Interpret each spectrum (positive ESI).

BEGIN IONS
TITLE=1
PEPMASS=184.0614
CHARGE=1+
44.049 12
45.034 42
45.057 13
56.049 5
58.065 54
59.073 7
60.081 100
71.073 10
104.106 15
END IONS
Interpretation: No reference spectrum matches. No confident formula. Fragments with one fitting formula: 104.106 C5H14NO+, 58.065 C3H8N+, 56.049 C3H6N+, 45.034 C2H5O+, 44.049 C2H6N+. Eluted at 71 s.

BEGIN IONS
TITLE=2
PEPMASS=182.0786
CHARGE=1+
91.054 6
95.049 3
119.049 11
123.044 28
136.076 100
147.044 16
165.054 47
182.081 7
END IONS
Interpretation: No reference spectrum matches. No confident formula. Eluted at 75 s.

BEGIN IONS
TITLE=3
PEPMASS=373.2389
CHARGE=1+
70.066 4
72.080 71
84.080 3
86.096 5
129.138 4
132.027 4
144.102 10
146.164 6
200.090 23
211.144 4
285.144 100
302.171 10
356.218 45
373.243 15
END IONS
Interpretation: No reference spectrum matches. No confident formula. Fragments with one fitting formula: 146.164 C7H20N3+, 144.102 C7H14NO2+, 86.096 C5H12N+, 72.080 C4H10N+. Eluted at 79 s.

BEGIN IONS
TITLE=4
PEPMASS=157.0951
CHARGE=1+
70.065 13 C4H8N+ loss of C3H5NO2
115.087 100 C5H11N2O+ loss of C2H2O
139.087 4
157.098 12 precursor
END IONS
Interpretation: C7H13N2O2+; most likely C7H12N2O2 as [M+H]+. No structure assigned. Confidence 0.84. Eluted at 81 s.

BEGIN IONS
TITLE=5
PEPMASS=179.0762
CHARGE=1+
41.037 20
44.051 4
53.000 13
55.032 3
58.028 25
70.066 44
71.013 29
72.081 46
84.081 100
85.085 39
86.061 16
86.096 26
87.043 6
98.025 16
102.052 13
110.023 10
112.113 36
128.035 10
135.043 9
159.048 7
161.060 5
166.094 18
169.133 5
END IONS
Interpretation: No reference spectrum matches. No confident formula. Eluted at 83 s.

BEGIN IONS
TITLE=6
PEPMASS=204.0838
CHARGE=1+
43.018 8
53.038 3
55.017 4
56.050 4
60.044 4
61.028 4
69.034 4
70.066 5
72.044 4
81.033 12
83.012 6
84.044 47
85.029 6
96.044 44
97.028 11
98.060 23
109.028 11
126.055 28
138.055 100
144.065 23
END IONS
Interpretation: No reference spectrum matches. No confident formula. Eluted at 87 s.

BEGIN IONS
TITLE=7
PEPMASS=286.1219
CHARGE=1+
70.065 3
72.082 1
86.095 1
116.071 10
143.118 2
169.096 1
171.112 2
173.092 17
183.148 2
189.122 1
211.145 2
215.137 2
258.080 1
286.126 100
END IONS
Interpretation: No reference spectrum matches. Tentative formulas, best first: C12H20N3O3S+, score 0.42. Fragments with one fitting formula: 143.118 C7H15N2O+, 116.071 C5H10NO2+, 70.065 C4H8N+. Eluted at 94 s.

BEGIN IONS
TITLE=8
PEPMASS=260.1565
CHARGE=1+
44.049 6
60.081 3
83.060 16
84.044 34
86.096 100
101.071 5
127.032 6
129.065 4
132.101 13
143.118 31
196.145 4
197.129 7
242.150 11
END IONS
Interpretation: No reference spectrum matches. No confident formula. Fragments with one fitting formula: 86.096 C5H12N+, 44.049 C2H6N+. Eluted at 94 s.

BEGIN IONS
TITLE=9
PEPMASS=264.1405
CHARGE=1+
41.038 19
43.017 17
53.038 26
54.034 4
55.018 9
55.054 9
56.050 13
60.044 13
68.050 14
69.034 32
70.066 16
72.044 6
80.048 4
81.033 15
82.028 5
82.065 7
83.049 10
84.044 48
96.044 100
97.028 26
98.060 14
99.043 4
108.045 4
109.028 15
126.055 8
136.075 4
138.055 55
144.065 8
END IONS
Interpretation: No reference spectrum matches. No confident formula. Fragments with one fitting formula: 84.044 C4H6NO+, 82.065 C5H8N+, 72.044 C3H6NO+, 70.066 C4H8N+, 68.050 C4H6N+, 60.044 C2H6NO+, 56.050 C3H6N+, 55.054 C4H7+, 55.018 C3H3O+, 53.038 C4H5+, 43.017 C2H3O+, 41.038 C3H5+. Eluted at 96 s.

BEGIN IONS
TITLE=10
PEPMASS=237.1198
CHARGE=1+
42.033 3
77.039 25 C6H5+
91.054 16 C7H7+
93.070 20 C7H9+
103.054 100 C8H7+
118.065 6 C8H8N+
120.081 92 C8H10N+
END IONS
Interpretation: Best ion formula, uncertain: C10H18N2NaO3+. Another ion of the same compound would help confirm this. Confidence 0.68. Eluted at 97 s.

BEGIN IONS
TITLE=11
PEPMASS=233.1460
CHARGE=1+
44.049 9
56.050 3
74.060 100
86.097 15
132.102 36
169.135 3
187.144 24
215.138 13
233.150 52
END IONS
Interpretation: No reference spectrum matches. No confident formula. Eluted at 98 s.

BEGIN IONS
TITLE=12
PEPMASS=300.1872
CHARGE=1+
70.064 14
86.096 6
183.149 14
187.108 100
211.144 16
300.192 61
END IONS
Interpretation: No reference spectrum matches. No confident formula. Fragments with one fitting formula: 86.096 C5H12N+, 70.064 C4H8N+. Eluted at 101 s.

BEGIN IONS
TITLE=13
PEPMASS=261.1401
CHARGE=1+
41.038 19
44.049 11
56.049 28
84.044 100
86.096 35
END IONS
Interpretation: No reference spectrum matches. No confident formula. Fragments with one fitting formula: 86.096 C5H12N+, 56.049 C3H6N+, 44.049 C2H6N+, 41.038 C3H5+. Eluted at 101 s.

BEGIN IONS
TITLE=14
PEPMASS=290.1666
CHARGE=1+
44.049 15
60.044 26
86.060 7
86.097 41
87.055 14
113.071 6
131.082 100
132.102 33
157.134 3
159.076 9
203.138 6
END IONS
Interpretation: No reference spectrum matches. No confident formula. Fragments with one fitting formula: 87.055 C3H7N2O+, 86.097 C5H12N+, 86.060 C4H8NO+, 60.044 C2H6NO+, 44.049 C2H6N+. Eluted at 102 s.

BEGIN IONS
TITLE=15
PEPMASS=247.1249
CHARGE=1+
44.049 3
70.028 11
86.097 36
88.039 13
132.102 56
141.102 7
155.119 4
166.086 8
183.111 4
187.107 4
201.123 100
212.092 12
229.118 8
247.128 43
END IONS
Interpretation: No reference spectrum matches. No confident formula. Fragments with one fitting formula: 86.097 C5H12N+. Eluted at 102 s.

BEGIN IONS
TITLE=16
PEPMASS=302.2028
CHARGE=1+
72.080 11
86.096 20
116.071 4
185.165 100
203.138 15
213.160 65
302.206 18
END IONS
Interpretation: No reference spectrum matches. No confident formula. Fragments with one fitting formula: 86.096 C5H12N+, 72.080 C4H10N+. Eluted at 104 s.

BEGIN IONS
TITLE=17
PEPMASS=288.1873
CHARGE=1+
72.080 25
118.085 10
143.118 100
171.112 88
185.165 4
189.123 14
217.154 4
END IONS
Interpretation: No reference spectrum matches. No confident formula. Fragments with one fitting formula: 143.118 C7H15N2O+, 72.080 C4H10N+. Eluted at 104 s.

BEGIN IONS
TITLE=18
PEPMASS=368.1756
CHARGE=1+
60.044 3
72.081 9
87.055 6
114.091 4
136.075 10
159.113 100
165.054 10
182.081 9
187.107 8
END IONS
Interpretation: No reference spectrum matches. No confident formula. Fragments with one fitting formula: 87.055 C3H7N2O+, 72.081 C4H10N+. Eluted at 107 s.

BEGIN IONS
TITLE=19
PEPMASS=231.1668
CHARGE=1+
55.054 10 C4H7+
72.081 100 C4H10N+
86.097 54 C5H12N+
END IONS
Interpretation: C11H23N2O3+; most likely C11H22N2O3 as [M+H]+. No structure assigned. Confidence 0.82. Eluted at 108 s.

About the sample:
Species: Penicillium atrosanguineum
MS platform: 6545 Q-TOF LC/MS
Preparation in this study: Fungal culture extracts analysed by LC-MS on an Agilent 6545 Q-TOF.
Title: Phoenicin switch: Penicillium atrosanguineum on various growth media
